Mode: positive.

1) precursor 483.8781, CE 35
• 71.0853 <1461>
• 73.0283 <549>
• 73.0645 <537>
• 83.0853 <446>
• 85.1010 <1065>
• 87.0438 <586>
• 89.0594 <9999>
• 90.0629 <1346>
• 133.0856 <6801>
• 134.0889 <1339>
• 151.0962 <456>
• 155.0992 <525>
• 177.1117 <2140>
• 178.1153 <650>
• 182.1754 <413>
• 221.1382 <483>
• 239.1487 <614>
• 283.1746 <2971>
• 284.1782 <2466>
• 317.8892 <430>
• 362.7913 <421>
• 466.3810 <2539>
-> Low-mass fragments fit 89.0594 C4H9O2+, 87.0438 C4H7O2+, 85.1010 C6H13+, 73.0645 C4H9O+, 73.0283 C3H5O2+, 71.0853 C5H11+. Often a marker: 89.0594 (polyethylene glycol unit); isomers are possible. No confident formula. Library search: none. The spectrum may be mixed. RT 14.3 min.

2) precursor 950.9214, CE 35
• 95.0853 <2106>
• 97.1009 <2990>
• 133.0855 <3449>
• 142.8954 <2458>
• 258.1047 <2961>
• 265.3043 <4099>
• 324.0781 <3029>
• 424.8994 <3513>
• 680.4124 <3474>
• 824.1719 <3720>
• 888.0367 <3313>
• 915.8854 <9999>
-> Losses from the precursor: H2O + NH3 to 915.8854. Low-mass fragments fit 97.1009 C7H13+, 95.0853 C7H11+. No confident formula. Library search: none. RT 14.3 min.

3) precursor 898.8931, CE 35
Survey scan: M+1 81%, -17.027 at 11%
• 95.0852 <3103> = C7H11+
• 97.1009 <1640> = C7H13+
• 105.0697 <429> = C8H9+
• 109.1009 <1997> = C8H13+
• 111.1164 <896> = C8H15+
• 121.1009 <1416> = C9H13+
• 123.1165 <1472> = C9H15+
• 135.1164 <1377> = C10H15+
• 137.1320 <638> = C10H17+
• 149.1321 <605> = C11H17+
• 151.1479 <481> = C11H19+
• 163.1478 <573> = C12H19+
• 177.1057 <416>
• 289.2877 <423> = C21H37+
• 331.3764 <498>
• 475.4506 <563> = C32H59O2+
• 697.1366 <476>
• 817.8519 <2153> = C59H109+ loss of CH7NO3
• 819.8672 <463> = C59H111+ loss of CH5NO3
• 827.8381 <1726>
• 845.8452 <3523> = C60H109O+ loss of 2 H2O + NH3
• 863.8558 <9999> = C60H111O2+ loss of H2O + NH3
-> Likely formula C60H112O3 ([M+NH4]+, ion C60H116NO3+). Confidence 0.85. RT 14.3 min.

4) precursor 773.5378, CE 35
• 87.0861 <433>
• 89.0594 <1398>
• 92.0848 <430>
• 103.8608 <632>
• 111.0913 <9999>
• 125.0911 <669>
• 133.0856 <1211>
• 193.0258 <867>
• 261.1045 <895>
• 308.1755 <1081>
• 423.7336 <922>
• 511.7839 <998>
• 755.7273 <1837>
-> Low-mass fragments fit 111.0913 C6H11N2+, 89.0594 C4H9O2+. No confident formula. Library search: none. The spectrum may be mixed. RT 14.3 min.

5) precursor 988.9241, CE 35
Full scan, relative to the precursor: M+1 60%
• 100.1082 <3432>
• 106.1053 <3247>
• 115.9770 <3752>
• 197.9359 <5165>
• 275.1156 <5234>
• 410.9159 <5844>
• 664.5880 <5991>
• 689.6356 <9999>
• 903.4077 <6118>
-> Tentative composition C63H122NO6+. Some main peaks are unassigned, so the spectrum may be mixed. RT 14.3 min.

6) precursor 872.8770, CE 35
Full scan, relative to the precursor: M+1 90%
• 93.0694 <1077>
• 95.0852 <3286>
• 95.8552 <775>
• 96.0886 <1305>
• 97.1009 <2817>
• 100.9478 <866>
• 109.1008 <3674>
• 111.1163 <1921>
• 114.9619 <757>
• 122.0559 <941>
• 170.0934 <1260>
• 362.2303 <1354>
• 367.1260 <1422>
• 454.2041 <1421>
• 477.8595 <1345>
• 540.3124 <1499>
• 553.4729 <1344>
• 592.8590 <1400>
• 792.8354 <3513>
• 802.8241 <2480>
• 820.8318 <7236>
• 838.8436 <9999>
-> Low-mass fragments fit 111.1163 C8H15+, 109.1008 C8H13+, 97.1009 C7H13+, 95.0852 C7H11+, 93.0694 C7H9+. No confident formula. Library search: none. RT 14.3 min.

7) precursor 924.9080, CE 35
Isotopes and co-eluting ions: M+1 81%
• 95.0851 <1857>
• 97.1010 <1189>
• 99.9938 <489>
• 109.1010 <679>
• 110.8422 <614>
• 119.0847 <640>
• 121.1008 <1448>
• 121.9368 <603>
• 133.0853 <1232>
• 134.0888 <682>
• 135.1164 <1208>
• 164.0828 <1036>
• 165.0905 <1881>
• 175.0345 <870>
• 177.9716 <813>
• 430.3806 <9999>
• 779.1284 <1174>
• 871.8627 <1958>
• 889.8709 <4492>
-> Losses from the precursor: H2O + NH3 to 889.8709. Low-mass fragments fit 135.1164 C10H15+, 121.1008 C9H13+, 119.0847 C9H11+, 109.1010 C8H13+, 97.1010 C7H13+, 95.0851 C7H11+. No confident formula. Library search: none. RT 14.3 min.

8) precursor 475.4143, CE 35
• 97.1324 <2920>
• 107.0489 <9999> = C7H7O+
• 149.0598 <3222> = C9H9O2+
• 156.0702 <2007>
• 255.1708 <2302>
• 328.2699 <2544>
-> [M+H]+ of C31H54O3; a weak lead is octadecyl 3-(3-tert-butyl-4-hydroxyphenyl)propanoate, CCCCCCCCCCCCCCCCCCOC(=O)CCc1ccc(O)c(C(C)(C)C)c1 or something close to it. A better scan would help confirm this. Confidence 0.66. RT 14.3 min.
Candidates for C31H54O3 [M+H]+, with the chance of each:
octadecyl 3-(3-tert-butyl-4-hydroxyphenyl)propanoate, CCCCCCCCCCCCCCCCCCOC(=O)CCc1ccc(O)c(C(C)(C)C)c1 0.66
tetradecyl 3-(3,5-ditert-butyl-4-hydroxyphenyl)propanoate, CCCCCCCCCCCCCCOC(=O)CCc1cc(C(C)(C)C)c(O)c(C(C)(C)C)c1 0.04
not listed 0.30

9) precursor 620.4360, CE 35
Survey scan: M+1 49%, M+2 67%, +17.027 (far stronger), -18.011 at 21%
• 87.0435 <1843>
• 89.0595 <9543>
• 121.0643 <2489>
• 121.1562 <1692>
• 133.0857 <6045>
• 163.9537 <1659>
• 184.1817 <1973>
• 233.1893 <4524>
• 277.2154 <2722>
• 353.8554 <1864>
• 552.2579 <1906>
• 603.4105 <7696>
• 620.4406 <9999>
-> Low-mass fragments fit 121.0643 C8H9O+, 89.0595 C4H9O2+, 87.0435 C4H7O2+. Often a marker: 89.0595 (polyethylene glycol unit); isomers are possible. No confident formula. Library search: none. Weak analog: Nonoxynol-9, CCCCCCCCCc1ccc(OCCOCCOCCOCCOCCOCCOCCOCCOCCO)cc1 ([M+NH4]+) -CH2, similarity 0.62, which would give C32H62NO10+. RT 14.3 min.

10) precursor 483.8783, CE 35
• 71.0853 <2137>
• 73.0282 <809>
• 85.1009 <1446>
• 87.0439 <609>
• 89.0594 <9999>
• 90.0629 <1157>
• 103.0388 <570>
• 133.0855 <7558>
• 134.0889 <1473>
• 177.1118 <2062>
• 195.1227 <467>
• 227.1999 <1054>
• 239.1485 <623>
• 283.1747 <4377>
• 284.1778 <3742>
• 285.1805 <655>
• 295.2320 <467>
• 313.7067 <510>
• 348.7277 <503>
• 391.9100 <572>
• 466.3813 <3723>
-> Low-mass fragments fit 103.0388 C4H7O3+, 89.0594 C4H9O2+, 87.0439 C4H7O2+, 85.1009 C6H13+, 73.0282 C3H5O2+, 71.0853 C5H11+. Often a marker: 89.0594 (polyethylene glycol unit); isomers are possible. No confident formula. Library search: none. The spectrum may be mixed. RT 14.3 min.

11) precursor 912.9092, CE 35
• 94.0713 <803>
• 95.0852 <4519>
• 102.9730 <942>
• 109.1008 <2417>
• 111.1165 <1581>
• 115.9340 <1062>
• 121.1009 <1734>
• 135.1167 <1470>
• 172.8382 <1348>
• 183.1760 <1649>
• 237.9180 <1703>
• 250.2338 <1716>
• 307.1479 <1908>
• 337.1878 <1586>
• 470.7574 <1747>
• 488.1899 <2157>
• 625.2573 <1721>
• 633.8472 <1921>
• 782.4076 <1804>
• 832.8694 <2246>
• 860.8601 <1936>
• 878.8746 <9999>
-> Low-mass fragments fit 135.1167 C10H15+, 121.1009 C9H13+, 111.1165 C8H15+, 109.1008 C8H13+, 95.0852 C7H11+. No confident formula. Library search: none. RT 14.3 min.

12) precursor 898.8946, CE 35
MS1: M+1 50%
• 95.0851 <5292> = C7H11+
• 107.0851 <2452> = C8H11+
• 109.1007 <4043> = C8H13+
• 121.1008 <1400> = C9H13+
• 123.1164 <1587> = C9H15+
• 125.1374 <1383>
• 131.0858 <1501> = C10H11+
• 135.1166 <1510> = C10H15+
• 137.1323 <1919> = C10H17+
• 172.1513 <1424>
• 185.2226 <1362>
• 224.8830 <1529>
• 323.7525 <1777>
• 373.4208 <1688>
• 461.1912 <1821>
• 494.6707 <1760>
• 544.7047 <1875>
• 615.1906 <1714>
• 809.2154 <2012>
• 817.8495 <2474> = C59H109+ loss of CH7NO3
• 845.8465 <7612> = C60H109O+ loss of 2 H2O + NH3
• 863.8568 <9999> = C60H111O2+ loss of H2O + NH3
-> Likely formula C60H112O3 ([M+NH4]+, ion C60H116NO3+). A better scan would help confirm this. Confidence 0.80. RT 14.3 min.

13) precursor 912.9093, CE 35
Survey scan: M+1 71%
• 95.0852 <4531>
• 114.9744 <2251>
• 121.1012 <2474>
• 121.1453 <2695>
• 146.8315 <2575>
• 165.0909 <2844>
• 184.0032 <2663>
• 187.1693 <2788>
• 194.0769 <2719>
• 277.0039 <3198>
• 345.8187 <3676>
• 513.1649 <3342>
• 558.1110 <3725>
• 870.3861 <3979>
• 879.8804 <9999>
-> Low-mass fragments fit 165.0909 C10H13O2+, 121.1012 C9H13+, 95.0852 C7H11+. No confident formula. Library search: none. RT 14.4 min.

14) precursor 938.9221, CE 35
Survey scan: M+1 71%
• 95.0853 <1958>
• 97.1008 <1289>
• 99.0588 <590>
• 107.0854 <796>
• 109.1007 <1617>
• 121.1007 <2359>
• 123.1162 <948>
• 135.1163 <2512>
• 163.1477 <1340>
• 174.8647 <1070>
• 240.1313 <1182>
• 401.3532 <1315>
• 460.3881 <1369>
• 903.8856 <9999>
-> Losses from the precursor: H2O + NH3 to 903.8856. Low-mass fragments fit 163.1477 C12H19+, 135.1163 C10H15+, 123.1162 C9H15+, 121.1007 C9H13+, 109.1007 C8H13+, 107.0854 C8H11+, 97.1008 C7H13+, 95.0853 C7H11+. No confident formula. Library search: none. RT 14.4 min.

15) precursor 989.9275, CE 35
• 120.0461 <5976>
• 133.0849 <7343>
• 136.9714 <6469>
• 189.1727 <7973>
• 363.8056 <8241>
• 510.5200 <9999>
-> Tentative composition C63H122NO6+. What was isolated is the M+1 isotope of that ion. The spectrum may be mixed. RT 14.4 min.

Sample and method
Species: Homo sapiens
MS platform: Obitrap ID-X Tribrid
Run details: method: reversed-phase C18, positive ESI, lipidomics; time: 219 days post-mortem; clinical group: deceased body donor; material: tibial bone; decomposition stage: Skeletonised
Title: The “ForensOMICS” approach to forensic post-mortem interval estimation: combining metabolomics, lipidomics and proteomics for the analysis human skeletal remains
